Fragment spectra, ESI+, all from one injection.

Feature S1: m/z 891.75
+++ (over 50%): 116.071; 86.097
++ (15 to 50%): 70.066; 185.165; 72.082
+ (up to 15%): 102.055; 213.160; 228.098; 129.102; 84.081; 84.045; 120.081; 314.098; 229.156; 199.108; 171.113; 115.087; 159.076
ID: Fragments with one fitting formula: 116.071 C5H10NO2+, 102.055 C4H8NO2+, 86.097 C5H12N+, 84.081 C5H10N+, 84.045 C4H6NO+, 72.082 C4H10N+, 70.066 C4H8N+. Often a marker: 86.097 (leucine or isoleucine immonium), 70.066 (proline immonium); isomers are possible. RT = 434 s

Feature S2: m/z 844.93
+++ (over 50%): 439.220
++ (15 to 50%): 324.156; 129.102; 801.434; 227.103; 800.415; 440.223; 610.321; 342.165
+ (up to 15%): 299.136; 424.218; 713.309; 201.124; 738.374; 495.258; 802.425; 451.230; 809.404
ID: No confident match or formula. RT = 427 s

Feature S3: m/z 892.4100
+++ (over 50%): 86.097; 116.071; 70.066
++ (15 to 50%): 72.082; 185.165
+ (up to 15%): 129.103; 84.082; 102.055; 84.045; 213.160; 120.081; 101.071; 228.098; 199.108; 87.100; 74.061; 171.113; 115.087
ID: Fragments with one fitting formula: 116.071 C5H10NO2+, 115.087 C5H11N2O+, 102.055 C4H8NO2+, 101.071 C4H9N2O+, 86.097 C5H12N+, 84.082 C5H10N+, 84.045 C4H6NO+, 74.061 C3H8NO+, 72.082 C4H10N+, 70.066 C4H8N+. Often a marker: 86.097 (leucine or isoleucine immonium), 70.066 (proline immonium); isomers are possible. RT = 439 s

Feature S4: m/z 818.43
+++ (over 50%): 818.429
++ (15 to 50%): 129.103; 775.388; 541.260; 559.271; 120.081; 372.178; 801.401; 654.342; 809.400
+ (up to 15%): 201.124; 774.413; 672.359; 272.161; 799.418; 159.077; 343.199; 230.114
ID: Fragments with one fitting formula: 159.077 C6H11N2O3+. RT = 426 s

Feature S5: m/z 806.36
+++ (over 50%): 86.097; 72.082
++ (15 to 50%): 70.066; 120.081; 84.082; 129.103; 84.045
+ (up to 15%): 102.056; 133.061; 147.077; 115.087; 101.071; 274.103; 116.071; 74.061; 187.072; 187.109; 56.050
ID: Fragments with one fitting formula: 147.077 C5H11N2O3+, 116.071 C5H10NO2+, 115.087 C5H11N2O+, 102.056 C4H8NO2+, 101.071 C4H9N2O+, 86.097 C5H12N+, 84.082 C5H10N+, 84.045 C4H6NO+, 74.061 C3H8NO+, 72.082 C4H10N+, 70.066 C4H8N+. Often a marker: 86.097 (leucine or isoleucine immonium), 84.082 (lysine or pipecolate immonium), 84.045 (glutamate or glutamine fragment); isomers are possible. RT = 438 s

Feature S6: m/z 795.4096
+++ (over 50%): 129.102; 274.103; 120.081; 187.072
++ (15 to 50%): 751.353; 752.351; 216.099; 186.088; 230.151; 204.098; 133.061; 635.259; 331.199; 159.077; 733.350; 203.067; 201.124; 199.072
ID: Fragments with one fitting formula: 159.077 C6H11N2O3+. RT = 433 s

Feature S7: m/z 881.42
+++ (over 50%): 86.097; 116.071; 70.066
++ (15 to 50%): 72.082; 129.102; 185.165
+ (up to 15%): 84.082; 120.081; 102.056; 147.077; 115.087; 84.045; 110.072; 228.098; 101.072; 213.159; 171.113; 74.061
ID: Fragments with one fitting formula: 147.077 C5H11N2O3+, 116.071 C5H10NO2+, 115.087 C5H11N2O+, 102.056 C4H8NO2+, 86.097 C5H12N+, 84.082 C5H10N+, 84.045 C4H6NO+, 72.082 C4H10N+, 70.066 C4H8N+. Often a marker: 86.097 (leucine or isoleucine immonium), 70.066 (proline immonium); isomers are possible. RT = 431 s

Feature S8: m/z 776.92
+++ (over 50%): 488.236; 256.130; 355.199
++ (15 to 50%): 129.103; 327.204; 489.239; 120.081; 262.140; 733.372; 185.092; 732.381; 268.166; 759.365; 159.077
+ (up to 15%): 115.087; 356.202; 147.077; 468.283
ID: Fragments with one fitting formula: 159.077 C6H11N2O3+, 147.077 C5H11N2O3+, 115.087 C5H11N2O+. RT = 432 s

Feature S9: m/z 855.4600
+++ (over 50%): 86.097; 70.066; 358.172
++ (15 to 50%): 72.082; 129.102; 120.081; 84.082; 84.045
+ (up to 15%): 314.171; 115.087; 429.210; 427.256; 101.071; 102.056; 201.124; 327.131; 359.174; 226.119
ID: Fragments with one fitting formula: 115.087 C5H11N2O+, 102.056 C4H8NO2+, 101.071 C4H9N2O+, 86.097 C5H12N+, 84.082 C5H10N+, 84.045 C4H6NO+, 72.082 C4H10N+, 70.066 C4H8N+. Often a marker: 86.097 (leucine or isoleucine immonium), 84.082 (lysine or pipecolate immonium), 84.045 (glutamate or glutamine fragment); isomers are possible. RT = 437 s

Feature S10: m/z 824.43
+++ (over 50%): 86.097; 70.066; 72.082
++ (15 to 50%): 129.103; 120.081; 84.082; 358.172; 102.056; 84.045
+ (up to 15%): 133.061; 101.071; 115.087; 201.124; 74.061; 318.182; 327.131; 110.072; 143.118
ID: Fragments with one fitting formula: 143.118 C7H15N2O+, 115.087 C5H11N2O+, 102.056 C4H8NO2+, 101.071 C4H9N2O+, 86.097 C5H12N+, 84.082 C5H10N+, 84.045 C4H6NO+, 74.061 C3H8NO+, 72.082 C4H10N+, 70.066 C4H8N+. Often a marker: 86.097 (leucine or isoleucine immonium), 84.082 (lysine or pipecolate immonium), 84.045 (glutamate or glutamine fragment); isomers are possible. RT = 438 s

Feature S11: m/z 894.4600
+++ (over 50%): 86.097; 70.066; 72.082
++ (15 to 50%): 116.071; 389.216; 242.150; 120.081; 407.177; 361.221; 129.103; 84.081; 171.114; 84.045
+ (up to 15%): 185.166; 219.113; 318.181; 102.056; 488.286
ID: Fragments with one fitting formula: 171.114 C8H15N2O2+, 116.071 C5H10NO2+, 102.056 C4H8NO2+, 86.097 C5H12N+, 84.081 C5H10N+, 84.045 C4H6NO+, 72.082 C4H10N+, 70.066 C4H8N+. Often a marker: 86.097 (leucine or isoleucine immonium), 84.081 (lysine or pipecolate immonium), 84.045 (glutamate or glutamine fragment); isomers are possible. RT = 439 s

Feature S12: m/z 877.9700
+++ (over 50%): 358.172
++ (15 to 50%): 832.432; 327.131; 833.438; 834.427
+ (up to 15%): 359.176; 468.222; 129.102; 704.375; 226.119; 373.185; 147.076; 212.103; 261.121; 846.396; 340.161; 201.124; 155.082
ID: Fragments with one fitting formula: 155.082 C7H11N2O2+, 147.076 C5H11N2O3+. RT = 437 s

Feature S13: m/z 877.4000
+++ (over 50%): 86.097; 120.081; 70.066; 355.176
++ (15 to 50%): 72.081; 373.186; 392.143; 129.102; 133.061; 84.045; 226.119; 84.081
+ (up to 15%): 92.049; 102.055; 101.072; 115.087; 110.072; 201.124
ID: Fragments with one fitting formula: 115.087 C5H11N2O+, 102.055 C4H8NO2+, 101.072 C4H9N2O+, 86.097 C5H12N+, 84.081 C5H10N+, 84.045 C4H6NO+, 72.081 C4H10N+, 70.066 C4H8N+. Often a marker: 86.097 (leucine or isoleucine immonium), 84.081 (lysine or pipecolate immonium), 84.045 (glutamate or glutamine fragment); isomers are possible. RT = 426 s

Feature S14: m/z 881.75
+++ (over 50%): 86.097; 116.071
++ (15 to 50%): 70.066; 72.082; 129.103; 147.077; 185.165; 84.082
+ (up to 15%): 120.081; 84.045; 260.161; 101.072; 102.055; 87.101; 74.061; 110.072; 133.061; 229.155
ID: Fragments with one fitting formula: 147.077 C5H11N2O3+, 116.071 C5H10NO2+, 102.055 C4H8NO2+, 101.072 C4H9N2O+, 86.097 C5H12N+, 84.082 C5H10N+, 84.045 C4H6NO+, 72.082 C4H10N+, 70.066 C4H8N+. Often a marker: 86.097 (leucine or isoleucine immonium), 84.082 (lysine or pipecolate immonium), 70.066 (proline immonium); isomers are possible. RT = 429 s

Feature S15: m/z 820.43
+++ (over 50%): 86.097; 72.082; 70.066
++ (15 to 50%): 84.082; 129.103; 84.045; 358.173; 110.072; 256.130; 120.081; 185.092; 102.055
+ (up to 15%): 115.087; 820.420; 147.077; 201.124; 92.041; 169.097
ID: Fragments with one fitting formula: 147.077 C5H11N2O3+, 115.087 C5H11N2O+, 110.072 C5H8N3+, 102.055 C4H8NO2+, 86.097 C5H12N+, 84.082 C5H10N+, 84.045 C4H6NO+, 72.082 C4H10N+, 70.066 C4H8N+. Often a marker: 110.072 (histidine immonium), 86.097 (leucine or isoleucine immonium), 84.082 (lysine or pipecolate immonium); isomers are possible. RT = 432 s

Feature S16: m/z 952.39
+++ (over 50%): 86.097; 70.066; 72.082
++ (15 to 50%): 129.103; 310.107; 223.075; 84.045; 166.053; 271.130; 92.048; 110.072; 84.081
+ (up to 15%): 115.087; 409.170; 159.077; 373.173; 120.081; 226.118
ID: Fragments with one fitting formula: 159.077 C6H11N2O3+, 115.087 C5H11N2O+, 110.072 C5H8N3+, 86.097 C5H12N+, 84.081 C5H10N+, 84.045 C4H6NO+, 72.082 C4H10N+, 70.066 C4H8N+. Often a marker: 110.072 (histidine immonium), 86.097 (leucine or isoleucine immonium), 84.081 (lysine or pipecolate immonium); isomers are possible. RT = 432 s

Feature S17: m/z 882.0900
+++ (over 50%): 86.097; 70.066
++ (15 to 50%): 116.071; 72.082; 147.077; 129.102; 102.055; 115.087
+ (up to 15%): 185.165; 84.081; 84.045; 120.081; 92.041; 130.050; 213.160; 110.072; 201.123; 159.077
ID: Fragments with one fitting formula: 159.077 C6H11N2O3+, 147.077 C5H11N2O3+, 130.050 C5H8NO3+, 116.071 C5H10NO2+, 115.087 C5H11N2O+, 102.055 C4H8NO2+, 86.097 C5H12N+, 84.081 C5H10N+, 84.045 C4H6NO+, 72.082 C4H10N+, 70.066 C4H8N+. Often a marker: 86.097 (leucine or isoleucine immonium), 70.066 (proline immonium); isomers are possible. RT = 433 s

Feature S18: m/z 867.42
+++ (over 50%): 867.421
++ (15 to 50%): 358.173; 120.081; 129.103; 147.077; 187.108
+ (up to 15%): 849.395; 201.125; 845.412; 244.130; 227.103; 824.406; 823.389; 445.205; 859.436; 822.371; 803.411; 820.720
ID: Fragments with one fitting formula: 147.077 C5H11N2O3+. RT = 434 s

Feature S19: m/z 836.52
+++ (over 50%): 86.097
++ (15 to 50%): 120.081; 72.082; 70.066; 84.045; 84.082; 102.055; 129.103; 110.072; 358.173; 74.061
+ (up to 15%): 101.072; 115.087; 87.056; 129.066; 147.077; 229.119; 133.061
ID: Fragments with one fitting formula: 147.077 C5H11N2O3+, 129.066 C5H9N2O2+, 115.087 C5H11N2O+, 102.055 C4H8NO2+, 101.072 C4H9N2O+, 87.056 C3H7N2O+, 86.097 C5H12N+, 84.082 C5H10N+, 84.045 C4H6NO+, 74.061 C3H8NO+, 72.082 C4H10N+, 70.066 C4H8N+. Often a marker: 86.097 (leucine or isoleucine immonium), 84.082 (lysine or pipecolate immonium), 84.045 (glutamate or glutamine fragment); isomers are possible. RT = 435 s

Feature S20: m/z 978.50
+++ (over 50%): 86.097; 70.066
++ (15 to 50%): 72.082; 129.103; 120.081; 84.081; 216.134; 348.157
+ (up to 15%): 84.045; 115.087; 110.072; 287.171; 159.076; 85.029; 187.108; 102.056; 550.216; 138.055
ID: Fragments with one fitting formula: 159.076 C6H11N2O3+, 115.087 C5H11N2O+, 102.056 C4H8NO2+, 86.097 C5H12N+, 84.081 C5H10N+, 84.045 C4H6NO+, 70.066 C4H8N+. Often a marker: 86.097 (leucine or isoleucine immonium), 84.081 (lysine or pipecolate immonium), 70.066 (proline immonium); isomers are possible. RT = 431 s

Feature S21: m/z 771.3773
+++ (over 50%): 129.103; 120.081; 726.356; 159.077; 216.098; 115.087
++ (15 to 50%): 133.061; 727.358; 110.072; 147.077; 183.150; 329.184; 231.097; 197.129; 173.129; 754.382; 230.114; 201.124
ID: Fragments with one fitting formula: 173.129 C8H17N2O2+, 159.077 C6H11N2O3+, 147.077 C5H11N2O3+, 115.087 C5H11N2O+, 110.072 C5H8N3+. Often a marker: 110.072 (histidine immonium); isomers are possible. RT = 429 s

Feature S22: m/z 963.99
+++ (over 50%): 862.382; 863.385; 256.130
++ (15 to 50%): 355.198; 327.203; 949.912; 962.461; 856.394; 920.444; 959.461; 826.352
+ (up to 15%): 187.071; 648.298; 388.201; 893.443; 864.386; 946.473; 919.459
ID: No confident match or formula. RT = 435 s

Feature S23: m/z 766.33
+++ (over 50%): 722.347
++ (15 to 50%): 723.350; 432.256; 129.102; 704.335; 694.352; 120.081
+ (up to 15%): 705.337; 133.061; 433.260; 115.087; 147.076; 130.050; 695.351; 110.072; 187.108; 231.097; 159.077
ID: Fragments with one fitting formula: 147.076 C5H11N2O3+, 130.050 C5H8NO3+, 115.087 C5H11N2O+. RT = 429 s

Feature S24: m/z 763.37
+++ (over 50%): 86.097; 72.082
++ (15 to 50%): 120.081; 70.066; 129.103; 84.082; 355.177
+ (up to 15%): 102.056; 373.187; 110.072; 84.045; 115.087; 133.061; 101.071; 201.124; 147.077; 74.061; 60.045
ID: Fragments with one fitting formula: 147.077 C5H11N2O3+, 115.087 C5H11N2O+, 102.056 C4H8NO2+, 101.071 C4H9N2O+, 86.097 C5H12N+, 84.082 C5H10N+, 84.045 C4H6NO+, 74.061 C3H8NO+, 72.082 C4H10N+, 70.066 C4H8N+. Often a marker: 86.097 (leucine or isoleucine immonium), 84.082 (lysine or pipecolate immonium), 70.066 (proline immonium); isomers are possible. RT = 437 s

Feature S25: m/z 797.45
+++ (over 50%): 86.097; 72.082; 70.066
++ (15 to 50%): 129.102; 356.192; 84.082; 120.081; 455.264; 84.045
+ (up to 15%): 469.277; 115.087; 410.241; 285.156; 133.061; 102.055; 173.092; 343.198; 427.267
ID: Fragments with one fitting formula: 173.092 C7H13N2O3+, 115.087 C5H11N2O+, 102.055 C4H8NO2+, 86.097 C5H12N+, 84.082 C5H10N+, 84.045 C4H6NO+, 72.082 C4H10N+, 70.066 C4H8N+. Often a marker: 86.097 (leucine or isoleucine immonium), 84.082 (lysine or pipecolate immonium), 84.045 (glutamate or glutamine fragment); isomers are possible. RT = 431 s

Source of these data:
Species: Nostoc punctiforme
Acquired on: Q Exactive
Preparation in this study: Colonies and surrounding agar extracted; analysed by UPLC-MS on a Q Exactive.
This injection: genotype: pks2 knockout; strain: ATCC 29133 (PCC 73102)
Dataset: Nostoc punctiforme ATCC 29133
